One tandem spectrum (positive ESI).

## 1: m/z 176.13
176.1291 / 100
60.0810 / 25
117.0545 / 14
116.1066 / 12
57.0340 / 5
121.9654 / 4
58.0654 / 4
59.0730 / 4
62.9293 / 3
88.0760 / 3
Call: Fragments with one fitting formula: 88.0760 C4H10NO+, 60.0810 C3H10N+, 58.0654 C3H8N+, 57.0340 C3H5O+. Retention 11.4 min.

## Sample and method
Organism: Homo sapiens
Instrument: Q Exactive
Preparation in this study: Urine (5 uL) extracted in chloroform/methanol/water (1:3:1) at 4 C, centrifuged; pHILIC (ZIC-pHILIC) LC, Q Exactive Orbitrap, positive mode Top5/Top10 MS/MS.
Run details: clinical group: resistant hypertension patients; smoking: NonSmoker; material: urine; method: pHILIC, Q Exactive, positive mode MS/MS; extract: chloroform/methanol/water (1:3:1)
Project: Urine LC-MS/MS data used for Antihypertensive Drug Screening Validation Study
